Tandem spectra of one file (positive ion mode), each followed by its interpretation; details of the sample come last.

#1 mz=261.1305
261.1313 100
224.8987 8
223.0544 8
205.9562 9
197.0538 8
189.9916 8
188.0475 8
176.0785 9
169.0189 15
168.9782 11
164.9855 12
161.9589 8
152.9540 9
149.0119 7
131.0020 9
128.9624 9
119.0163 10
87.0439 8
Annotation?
Ion formula probably C10H22NaO6+. This ion alone may not settle the call. It comes off at 3.3 min.

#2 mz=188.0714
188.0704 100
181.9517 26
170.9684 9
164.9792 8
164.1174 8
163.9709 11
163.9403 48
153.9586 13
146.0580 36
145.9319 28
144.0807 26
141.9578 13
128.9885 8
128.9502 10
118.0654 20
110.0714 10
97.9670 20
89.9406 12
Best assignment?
The ion is C11H10NO2+. A better scan would help confirm this. Much of the strong signal is not assigned to this ion. It comes off at 2.9 min.

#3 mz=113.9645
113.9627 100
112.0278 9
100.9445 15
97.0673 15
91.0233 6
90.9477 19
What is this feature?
Reads as iron adduct ion (FeC2H4NO+). A better scan would help confirm this. It comes off at 2.9 min.

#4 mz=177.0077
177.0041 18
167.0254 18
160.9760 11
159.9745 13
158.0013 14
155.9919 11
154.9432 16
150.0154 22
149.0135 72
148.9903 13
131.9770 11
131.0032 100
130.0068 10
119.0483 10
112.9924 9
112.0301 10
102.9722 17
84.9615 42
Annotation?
Reads as iron adduct ion (FeC4H11NO3+). A better scan would help confirm this. It comes off at 2.9 min.

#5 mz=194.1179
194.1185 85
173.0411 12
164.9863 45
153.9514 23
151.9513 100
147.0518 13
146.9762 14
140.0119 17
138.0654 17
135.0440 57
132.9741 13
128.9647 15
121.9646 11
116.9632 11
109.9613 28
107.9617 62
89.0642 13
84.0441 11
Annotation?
Ion formula probably C11H16NO2+. Much of the strong signal is not assigned to this ion. It comes off at 3.0 min.

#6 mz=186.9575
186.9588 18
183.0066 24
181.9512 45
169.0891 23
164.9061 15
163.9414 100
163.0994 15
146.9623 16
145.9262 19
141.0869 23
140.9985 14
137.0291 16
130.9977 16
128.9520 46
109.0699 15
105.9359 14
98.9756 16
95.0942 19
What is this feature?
Reads as inorganic or metal-containing ion. A better scan would help confirm this. It comes off at 3.2 min.

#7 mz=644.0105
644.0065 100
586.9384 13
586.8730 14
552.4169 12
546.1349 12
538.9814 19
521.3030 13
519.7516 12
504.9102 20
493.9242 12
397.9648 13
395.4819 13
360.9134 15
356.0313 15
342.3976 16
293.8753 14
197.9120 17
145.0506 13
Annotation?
Reads as inorganic or metal-containing ion. It comes off at 3.1 min.

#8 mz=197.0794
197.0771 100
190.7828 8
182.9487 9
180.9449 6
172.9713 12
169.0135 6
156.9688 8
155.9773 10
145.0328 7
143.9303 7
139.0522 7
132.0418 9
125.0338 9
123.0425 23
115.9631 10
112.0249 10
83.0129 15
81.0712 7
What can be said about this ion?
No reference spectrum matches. No formula scored well. It comes off at 3.2 min.

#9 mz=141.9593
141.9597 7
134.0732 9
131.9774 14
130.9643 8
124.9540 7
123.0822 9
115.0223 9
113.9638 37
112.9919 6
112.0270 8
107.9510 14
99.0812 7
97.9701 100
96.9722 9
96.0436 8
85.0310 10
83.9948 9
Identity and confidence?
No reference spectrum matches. No formula scored well. Mass differences fit CO to 113.9638, CO2 to 97.9701. It comes off at 3.1 min.

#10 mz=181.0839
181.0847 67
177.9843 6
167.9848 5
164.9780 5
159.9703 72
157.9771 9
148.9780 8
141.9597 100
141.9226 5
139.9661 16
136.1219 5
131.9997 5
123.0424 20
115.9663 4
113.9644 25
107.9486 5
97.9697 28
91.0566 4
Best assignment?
Reads as inorganic or metal-containing ion. It comes off at 2.9 min.

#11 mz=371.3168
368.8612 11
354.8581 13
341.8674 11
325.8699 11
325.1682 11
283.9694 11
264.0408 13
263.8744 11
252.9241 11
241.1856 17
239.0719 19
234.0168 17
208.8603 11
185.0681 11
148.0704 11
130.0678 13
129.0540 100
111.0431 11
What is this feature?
Ion formula probably C22H43O4+. A better scan would help confirm this. Much of the strong signal is not assigned to this ion. It comes off at 2.6 min.

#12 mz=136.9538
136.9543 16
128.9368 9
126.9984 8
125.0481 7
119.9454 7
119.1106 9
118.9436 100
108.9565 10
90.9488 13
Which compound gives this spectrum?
Reads as inorganic or metal-containing ion. It comes off at 2.5 min.

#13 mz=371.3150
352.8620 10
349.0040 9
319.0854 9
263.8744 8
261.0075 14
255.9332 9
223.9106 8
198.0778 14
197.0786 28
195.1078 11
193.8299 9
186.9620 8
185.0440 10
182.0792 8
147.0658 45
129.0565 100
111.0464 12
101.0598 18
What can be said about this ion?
The ion is C22H43O4+. Much of the strong signal is not assigned to this ion. It comes off at 3.4 min.

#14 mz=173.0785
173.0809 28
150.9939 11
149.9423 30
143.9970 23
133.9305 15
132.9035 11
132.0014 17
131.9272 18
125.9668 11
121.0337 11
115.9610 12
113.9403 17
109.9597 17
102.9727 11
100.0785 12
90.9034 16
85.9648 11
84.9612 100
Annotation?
Reads as inorganic or metal-containing ion. A better scan would help confirm this. It comes off at 2.8 min.

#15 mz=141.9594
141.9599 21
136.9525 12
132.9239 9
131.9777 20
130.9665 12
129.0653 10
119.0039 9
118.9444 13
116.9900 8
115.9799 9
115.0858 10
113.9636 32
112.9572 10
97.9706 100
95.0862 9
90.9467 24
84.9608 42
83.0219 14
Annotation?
Reads as inorganic or metal-containing ion. It comes off at 2.6 min.

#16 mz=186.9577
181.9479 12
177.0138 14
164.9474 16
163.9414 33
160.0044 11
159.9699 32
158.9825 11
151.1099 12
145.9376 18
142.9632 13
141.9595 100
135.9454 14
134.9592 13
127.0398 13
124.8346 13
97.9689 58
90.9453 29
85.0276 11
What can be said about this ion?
Reads as inorganic or metal-containing ion. It comes off at 2.6 min.

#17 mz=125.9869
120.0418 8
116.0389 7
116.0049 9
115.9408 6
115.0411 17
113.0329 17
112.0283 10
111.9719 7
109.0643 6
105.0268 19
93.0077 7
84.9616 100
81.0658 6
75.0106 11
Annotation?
Ion formula probably C3H6Cl2N+. A better scan would help confirm this. It comes off at 3.3 min.
Annotated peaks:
- 111.9719 = C2H4Cl2N+ (CH2 lost)
- 84.9616 = CH3Cl2+ (C2H3N lost)

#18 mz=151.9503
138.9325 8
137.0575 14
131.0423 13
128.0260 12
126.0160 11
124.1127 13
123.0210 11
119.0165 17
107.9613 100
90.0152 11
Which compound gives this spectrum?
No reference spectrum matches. No formula scored well. Mass differences fit CO2 to 107.9613. It comes off at 3.4 min.

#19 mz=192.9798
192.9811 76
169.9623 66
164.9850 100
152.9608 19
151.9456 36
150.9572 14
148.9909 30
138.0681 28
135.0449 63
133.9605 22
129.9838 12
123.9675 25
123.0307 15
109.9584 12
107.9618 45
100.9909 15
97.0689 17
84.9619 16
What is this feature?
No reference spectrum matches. No formula scored well. Mass differences fit CO to 164.9850, CO2 to 148.9909. It comes off at 2.8 min.

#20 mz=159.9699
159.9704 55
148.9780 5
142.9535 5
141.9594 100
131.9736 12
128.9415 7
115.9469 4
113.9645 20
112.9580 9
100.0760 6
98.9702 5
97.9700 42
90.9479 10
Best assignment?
Reads as inorganic or metal-containing ion. It comes off at 2.7 min.

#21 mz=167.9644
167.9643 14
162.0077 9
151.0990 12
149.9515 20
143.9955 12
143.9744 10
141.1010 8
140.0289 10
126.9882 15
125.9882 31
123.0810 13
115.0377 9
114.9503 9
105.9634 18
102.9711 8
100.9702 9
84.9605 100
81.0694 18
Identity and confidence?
Reads as inorganic or metal-containing ion. A better scan would help confirm this. It comes off at 2.8 min.

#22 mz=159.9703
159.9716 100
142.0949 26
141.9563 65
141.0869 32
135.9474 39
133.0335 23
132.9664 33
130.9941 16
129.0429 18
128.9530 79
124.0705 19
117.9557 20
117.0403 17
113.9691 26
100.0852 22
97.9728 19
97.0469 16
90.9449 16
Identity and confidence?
Reads as inorganic or metal-containing ion. It comes off at 3.1 min.

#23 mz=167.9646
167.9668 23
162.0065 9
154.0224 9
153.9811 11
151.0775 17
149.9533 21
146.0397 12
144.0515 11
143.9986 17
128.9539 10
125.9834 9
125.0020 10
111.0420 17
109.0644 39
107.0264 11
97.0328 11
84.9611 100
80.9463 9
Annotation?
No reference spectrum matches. No formula scored well. Mass differences fit H2O to 149.9533. It comes off at 3.5 min.

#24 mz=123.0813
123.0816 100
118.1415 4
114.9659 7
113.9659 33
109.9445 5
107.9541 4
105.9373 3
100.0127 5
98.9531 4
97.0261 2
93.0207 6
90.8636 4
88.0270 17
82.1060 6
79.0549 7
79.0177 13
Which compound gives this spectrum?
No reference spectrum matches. No formula scored well. It comes off at 3.1 min.

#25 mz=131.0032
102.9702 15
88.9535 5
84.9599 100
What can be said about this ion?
Reads as inorganic or metal-containing ion. It comes off at 2.5 min.

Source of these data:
Organism: Mus musculus
Acquired on: maXis 4G
Preparation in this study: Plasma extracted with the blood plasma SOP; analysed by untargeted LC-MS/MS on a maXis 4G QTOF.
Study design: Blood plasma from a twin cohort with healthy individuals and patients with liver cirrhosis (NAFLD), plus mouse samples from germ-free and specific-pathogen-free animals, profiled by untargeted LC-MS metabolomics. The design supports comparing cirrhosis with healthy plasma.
Group: germ-free mouse
Study: Nobel twin study blood plasma
MassIVE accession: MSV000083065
